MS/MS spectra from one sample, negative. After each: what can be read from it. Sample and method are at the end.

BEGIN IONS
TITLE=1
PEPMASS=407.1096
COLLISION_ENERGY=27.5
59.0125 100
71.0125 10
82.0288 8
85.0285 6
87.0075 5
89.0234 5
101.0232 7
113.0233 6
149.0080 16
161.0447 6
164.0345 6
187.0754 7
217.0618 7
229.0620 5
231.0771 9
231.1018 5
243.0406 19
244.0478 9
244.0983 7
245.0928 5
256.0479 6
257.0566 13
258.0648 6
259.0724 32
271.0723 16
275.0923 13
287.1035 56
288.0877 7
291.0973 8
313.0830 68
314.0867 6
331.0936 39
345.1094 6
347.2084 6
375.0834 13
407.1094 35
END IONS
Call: C18H19N2O9-; most likely C18H20N2O9 as [M-H]-. No structure assigned.
Annotated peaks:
161.0447 = C6H9O5-
164.0345 = C8H6NO3-
217.0618 = C11H9N2O3-
229.0620 = C12H9N2O3-
231.0771 = C12H11N2O3-
231.1018 = C14H15O3-
243.0406 = C12H7N2O4-
244.0983 = C14H14NO3-
245.0928 = C13H13N2O3-
257.0566 = C13H9N2O4-
259.0724 = C13H11N2O4-
271.0723 = C14H11N2O4-
275.0923 = C15H15O5-
287.1035 = C15H15N2O4-
288.0877 = C15H14NO5-
313.0830 = C16H13N2O5- (loss of C2H6O4)
331.0936 = C16H15N2O6- (loss of C2H4O3)
345.1094 = C17H17N2O6- (loss of CH2O3)
375.0834 = C17H15N2O8- (loss of CH4O)
407.1094 = C18H19N2O9- precursor

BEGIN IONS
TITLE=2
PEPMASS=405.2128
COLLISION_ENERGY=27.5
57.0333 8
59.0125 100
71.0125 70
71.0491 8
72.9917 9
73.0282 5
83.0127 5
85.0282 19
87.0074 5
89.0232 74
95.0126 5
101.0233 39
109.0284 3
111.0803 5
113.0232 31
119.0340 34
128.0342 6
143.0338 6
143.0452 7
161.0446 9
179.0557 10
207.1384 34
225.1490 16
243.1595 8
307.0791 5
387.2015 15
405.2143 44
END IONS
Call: Neutral losses: H2O to 387.2015, C6H12O6 to 225.1490.

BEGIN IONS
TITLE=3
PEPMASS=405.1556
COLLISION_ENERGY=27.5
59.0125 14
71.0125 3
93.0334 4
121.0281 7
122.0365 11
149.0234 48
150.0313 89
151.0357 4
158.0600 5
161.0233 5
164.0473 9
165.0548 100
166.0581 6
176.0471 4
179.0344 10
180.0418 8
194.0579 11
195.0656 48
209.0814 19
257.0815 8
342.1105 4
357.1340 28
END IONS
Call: Low-mass fragments fit 150.0313 C6H4N3O2-, 122.0365 C5H4N3O-.

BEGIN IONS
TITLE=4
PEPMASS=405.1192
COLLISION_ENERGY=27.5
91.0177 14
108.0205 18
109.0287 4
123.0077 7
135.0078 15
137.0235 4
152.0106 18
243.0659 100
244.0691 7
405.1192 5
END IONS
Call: Neutral losses: C6H10O5 to 243.0659. Low-mass fragments fit 108.0205 C4H2N3O-. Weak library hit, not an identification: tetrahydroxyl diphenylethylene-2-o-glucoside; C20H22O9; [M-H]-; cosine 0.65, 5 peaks.

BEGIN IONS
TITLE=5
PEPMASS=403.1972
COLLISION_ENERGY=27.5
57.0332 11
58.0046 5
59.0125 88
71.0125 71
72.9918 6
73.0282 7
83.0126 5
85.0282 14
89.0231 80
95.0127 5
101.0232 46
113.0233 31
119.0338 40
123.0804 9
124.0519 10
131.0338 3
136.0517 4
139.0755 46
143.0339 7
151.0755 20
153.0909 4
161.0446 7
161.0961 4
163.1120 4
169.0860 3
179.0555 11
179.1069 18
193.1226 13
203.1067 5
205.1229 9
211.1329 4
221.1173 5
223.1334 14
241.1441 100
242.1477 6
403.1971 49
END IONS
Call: Neutral losses: C6H10O5 to 241.1441, C6H12O6 to 223.1334. Low-mass fragments fit 124.0519 C5H6N3O-.

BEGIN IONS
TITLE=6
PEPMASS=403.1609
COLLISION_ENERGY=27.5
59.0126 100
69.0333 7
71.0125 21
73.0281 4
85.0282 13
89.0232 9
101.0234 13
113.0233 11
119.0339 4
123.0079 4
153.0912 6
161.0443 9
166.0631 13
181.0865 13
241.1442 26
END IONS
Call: Best ion formula, uncertain: C18H27O10-. The call may need more than this one scan.

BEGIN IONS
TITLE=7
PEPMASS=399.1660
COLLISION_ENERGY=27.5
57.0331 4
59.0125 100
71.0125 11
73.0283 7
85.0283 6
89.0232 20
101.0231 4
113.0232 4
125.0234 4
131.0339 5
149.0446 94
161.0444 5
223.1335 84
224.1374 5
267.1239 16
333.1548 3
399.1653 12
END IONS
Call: Neutral losses: C5H8O4 to 267.1239, C6H8O6 to 223.1335.

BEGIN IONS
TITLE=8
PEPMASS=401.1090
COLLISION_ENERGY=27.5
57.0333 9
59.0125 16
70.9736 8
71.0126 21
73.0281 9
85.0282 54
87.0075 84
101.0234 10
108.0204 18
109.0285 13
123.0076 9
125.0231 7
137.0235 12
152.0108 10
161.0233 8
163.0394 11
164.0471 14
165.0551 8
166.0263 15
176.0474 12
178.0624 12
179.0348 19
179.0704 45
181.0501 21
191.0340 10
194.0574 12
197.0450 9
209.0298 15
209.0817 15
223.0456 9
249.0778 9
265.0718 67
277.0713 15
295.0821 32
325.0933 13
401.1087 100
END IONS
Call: Low-mass fragments fit 166.0263 C6H4N3O3-, 108.0204 C4H2N3O-.

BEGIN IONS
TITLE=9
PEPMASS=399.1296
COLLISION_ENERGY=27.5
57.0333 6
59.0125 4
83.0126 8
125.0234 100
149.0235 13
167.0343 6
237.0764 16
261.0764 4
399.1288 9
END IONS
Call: C18H23O10-; most likely C18H24O10 as [M-H]-. No structure assigned.

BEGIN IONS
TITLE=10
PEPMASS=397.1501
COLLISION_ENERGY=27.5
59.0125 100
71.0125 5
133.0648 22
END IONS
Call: Best ion formula, uncertain: C19H25O9-.

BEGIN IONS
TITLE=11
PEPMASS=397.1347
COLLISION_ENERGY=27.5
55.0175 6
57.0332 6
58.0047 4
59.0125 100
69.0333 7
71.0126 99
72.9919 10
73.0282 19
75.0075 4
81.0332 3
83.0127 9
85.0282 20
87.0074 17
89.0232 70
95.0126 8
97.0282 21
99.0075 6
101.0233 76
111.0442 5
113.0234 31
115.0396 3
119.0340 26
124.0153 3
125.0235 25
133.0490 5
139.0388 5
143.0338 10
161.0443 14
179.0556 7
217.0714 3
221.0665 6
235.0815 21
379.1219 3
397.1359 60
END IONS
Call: Neutral losses: C6H10O5 to 235.0815, C12H20O10 to 73.0282.

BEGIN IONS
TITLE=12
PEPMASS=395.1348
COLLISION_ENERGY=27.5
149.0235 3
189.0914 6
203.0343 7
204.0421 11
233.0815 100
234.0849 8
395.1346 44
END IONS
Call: Tentatively CCC(C)c1cc(=O)c2c(O)cc(OC3OC(CO)C(O)C(O)C3O)cc2o1 or a related isomer (C19H24O9, [M-H]-). Class: Organooxygen compounds.
Ranked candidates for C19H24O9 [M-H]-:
CCC(C)c1cc(=O)c2c(O)cc(OC3OC(CO)C(O)C(O)C3O)cc2o1: 0.21
not listed: 0.79
Annotated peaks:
189.0914 = C12H13O2-
203.0343 = C11H7O4-
204.0421 = C11H8O4-•
233.0815 = C13H13O4-
395.1346 = C19H23O9- precursor

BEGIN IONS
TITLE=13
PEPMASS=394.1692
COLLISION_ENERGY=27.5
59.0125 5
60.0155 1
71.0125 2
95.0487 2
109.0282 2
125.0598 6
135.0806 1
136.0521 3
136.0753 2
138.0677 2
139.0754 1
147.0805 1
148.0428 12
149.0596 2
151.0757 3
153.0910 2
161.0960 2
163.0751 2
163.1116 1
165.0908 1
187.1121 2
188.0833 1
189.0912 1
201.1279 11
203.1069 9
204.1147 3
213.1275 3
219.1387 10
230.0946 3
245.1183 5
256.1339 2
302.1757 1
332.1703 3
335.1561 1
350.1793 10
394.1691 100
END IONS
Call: C20H28NO5S-; most likely C20H29NO5S as [M-H]-. No structure assigned.
Ranked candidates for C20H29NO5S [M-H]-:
CSCCC(NC(=O)C=C(C)C=CC1(O)C(C)=CC(=O)CC1(C)C)C(=O)O: 0.38
not listed: 0.62
Annotated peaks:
135.0806 = C9H11O-
136.0521 = C8H8O2-•
138.0677 = C8H10O2-•
151.0757 = C9H11O2-
187.1121 = C13H15O-
201.1279 = C14H17O-
203.1069 = C13H15O2-
219.1387 = C14H19O2-
230.0946 = C14H14O3-•
245.1183 = C15H17O3-
256.1339 = C16H18NO2-
302.1757 = C18H24NO3- (loss of C2H4O2S)
335.1561 = C18H25NO3S-•
350.1793 = C19H28NO3S- (loss of CO2)
394.1691 = C20H28NO5S- precursor

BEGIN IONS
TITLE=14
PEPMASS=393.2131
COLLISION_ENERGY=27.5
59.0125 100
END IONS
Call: Best ion formula, uncertain: C18H33O9-.

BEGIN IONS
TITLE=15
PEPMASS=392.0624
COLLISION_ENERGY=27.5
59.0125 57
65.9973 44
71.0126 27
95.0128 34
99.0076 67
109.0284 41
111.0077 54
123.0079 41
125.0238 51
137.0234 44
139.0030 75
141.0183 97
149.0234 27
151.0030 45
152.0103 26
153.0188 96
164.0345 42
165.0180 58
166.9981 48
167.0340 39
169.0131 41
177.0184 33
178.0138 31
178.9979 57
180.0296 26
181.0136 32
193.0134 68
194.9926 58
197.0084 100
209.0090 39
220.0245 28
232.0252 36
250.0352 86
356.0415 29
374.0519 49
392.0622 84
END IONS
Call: Neutral losses: H2O to 374.0519, 2 H2O to 356.0415.

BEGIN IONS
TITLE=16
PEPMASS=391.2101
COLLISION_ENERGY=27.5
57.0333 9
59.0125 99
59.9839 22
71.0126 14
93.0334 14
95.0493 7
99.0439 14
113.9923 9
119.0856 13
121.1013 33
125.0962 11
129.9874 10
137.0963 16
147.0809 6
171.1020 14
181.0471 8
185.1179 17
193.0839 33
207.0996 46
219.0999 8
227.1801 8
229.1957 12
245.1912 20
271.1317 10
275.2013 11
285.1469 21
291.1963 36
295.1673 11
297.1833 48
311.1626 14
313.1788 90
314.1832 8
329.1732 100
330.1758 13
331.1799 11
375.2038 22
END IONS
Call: Not annotated.

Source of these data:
Organism listed for the study: Indigofera bungeana
Instrument: Q Exactive
Project: Reference metabolome of Indigofera bungeana, several tissues, redundant spectra removed
